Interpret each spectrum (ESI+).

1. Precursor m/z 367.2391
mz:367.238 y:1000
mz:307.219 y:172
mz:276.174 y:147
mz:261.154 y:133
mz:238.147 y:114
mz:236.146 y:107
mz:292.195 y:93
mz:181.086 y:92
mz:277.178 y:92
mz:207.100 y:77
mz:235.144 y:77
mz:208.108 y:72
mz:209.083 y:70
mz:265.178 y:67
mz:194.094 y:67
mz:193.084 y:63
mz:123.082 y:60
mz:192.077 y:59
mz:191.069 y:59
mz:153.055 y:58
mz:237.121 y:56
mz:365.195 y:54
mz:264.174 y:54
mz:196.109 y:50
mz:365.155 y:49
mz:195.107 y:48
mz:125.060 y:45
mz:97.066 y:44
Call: Ion formula C23H31N2O2+; adduct and structure open. tR 210 s.

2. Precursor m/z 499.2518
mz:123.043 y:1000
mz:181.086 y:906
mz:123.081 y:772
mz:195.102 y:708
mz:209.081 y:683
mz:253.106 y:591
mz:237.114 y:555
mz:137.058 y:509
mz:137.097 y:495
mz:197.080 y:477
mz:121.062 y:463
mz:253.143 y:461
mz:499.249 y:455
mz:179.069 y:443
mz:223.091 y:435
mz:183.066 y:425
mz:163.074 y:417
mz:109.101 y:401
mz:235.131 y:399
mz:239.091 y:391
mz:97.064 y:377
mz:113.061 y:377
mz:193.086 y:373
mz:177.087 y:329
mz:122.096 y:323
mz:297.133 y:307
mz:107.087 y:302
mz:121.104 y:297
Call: Small ions: 137.097 C9H13O+, 122.096 C8H12N+, 113.061 C6H9O2+, 109.101 C8H13+. No confident formula. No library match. tR 359 s.

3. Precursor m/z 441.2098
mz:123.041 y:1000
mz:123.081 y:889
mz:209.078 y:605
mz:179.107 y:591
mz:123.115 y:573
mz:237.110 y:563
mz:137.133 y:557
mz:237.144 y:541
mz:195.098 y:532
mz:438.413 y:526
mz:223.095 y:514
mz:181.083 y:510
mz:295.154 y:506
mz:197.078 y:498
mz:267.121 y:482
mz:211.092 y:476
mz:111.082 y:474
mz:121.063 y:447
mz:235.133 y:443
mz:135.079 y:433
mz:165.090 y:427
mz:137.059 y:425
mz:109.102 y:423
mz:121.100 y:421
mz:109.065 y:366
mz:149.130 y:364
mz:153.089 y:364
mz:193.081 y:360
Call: Tentative composition C20H34NaO9+. This scan alone may not settle the call. Confidence 0.75. tR 366 s.
Peak assignments: 109.065 = C7H9O+ | 109.102 = C8H13+ | 121.100 = C9H13+ | 123.115 = C9H15+ | 135.079 = C9H11O+ | 153.089 = C7H14NaO2+ | 165.090 = C10H13O2+ | 179.107 = C11H15O2+ | 211.092 = C9H16NaO4+ | 235.133 = C14H19O3+ | 237.144 = C12H22NaO3+ | 295.154 = C16H23O5+ (loss of C4H11NaO4)

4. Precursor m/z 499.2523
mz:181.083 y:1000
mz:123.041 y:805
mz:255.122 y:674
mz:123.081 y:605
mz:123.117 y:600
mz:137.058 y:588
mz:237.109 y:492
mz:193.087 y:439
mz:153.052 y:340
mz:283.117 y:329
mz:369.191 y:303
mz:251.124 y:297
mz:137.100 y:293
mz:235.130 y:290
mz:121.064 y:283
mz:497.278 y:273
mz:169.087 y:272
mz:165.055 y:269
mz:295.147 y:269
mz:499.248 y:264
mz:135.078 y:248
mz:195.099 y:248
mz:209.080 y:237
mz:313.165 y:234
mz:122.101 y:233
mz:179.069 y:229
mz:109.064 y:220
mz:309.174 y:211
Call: Small ions: 123.117 C9H15+. Formula candidates: C23H40NaO10+ (score 0.15, explains 88%). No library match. tR 367 s.

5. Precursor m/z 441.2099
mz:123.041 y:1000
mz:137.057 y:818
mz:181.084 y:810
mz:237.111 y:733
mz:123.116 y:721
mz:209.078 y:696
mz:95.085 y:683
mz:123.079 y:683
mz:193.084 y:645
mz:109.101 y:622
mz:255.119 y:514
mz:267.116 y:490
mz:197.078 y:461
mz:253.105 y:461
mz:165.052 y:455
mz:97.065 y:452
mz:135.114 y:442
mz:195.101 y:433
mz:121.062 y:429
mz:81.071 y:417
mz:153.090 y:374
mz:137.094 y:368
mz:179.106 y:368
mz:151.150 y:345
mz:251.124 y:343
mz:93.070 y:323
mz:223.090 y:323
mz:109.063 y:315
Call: Small ions: 123.116 C9H15+, 109.101 C8H13+, 97.065 C6H9O+, 95.085 C7H11+, 93.070 C7H9+, 81.071 C6H9+. Formula candidates: C20H34NaO9+ (score 0.16, explains 95%). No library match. tR 368 s.

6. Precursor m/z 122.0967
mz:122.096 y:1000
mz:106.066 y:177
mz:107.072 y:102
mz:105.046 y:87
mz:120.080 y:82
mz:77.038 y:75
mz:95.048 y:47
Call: C8H12N+; most likely C8H11N as [M+H]+. No structure assigned. tR 368 s.

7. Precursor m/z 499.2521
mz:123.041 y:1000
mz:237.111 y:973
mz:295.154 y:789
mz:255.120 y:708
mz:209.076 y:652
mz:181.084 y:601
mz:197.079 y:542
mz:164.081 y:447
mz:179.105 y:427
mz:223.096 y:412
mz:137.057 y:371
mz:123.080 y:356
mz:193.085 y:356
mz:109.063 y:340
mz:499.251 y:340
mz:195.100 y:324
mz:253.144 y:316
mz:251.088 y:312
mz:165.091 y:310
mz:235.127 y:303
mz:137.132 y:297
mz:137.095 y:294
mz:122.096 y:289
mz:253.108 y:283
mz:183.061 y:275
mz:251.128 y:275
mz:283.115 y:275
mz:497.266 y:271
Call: Small ions: 122.096 C8H12N+. No confident formula. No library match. tR 369 s.

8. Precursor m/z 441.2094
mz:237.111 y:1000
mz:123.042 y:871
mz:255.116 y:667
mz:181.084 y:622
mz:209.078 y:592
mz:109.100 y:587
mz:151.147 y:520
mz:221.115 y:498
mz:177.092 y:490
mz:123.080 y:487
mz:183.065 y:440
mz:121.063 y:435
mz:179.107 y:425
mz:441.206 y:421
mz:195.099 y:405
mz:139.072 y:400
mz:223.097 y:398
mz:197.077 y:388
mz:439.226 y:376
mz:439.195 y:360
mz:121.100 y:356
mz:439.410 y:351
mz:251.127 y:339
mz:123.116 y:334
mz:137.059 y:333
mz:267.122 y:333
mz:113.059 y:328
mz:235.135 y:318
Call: Tentative composition C20H34NaO9+. This scan alone may not settle the call. Confidence 0.64. tR 369 s.
Peak assignments: 109.100 = C8H13+ | 113.059 = C6H9O2+ | 121.100 = C9H13+ | 123.116 = C9H15+ | 139.072 = C6H12NaO2+ | 151.147 = C11H19+ | 177.092 = C11H13O2+ | 179.107 = C11H15O2+ | 221.115 = C11H18NaO3+ | 223.097 = C12H15O4+ | 267.122 = C14H19O5+ (loss of C6H15NaO4) | 441.206 = C20H34NaO9+ precursor

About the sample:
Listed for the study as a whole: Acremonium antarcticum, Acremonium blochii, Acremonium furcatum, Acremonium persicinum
Mass spectrometer: impact HD
Preparation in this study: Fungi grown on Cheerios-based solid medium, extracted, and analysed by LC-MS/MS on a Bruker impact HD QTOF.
Material: fungal culture extract
Medium: Cheerios-based medium
Data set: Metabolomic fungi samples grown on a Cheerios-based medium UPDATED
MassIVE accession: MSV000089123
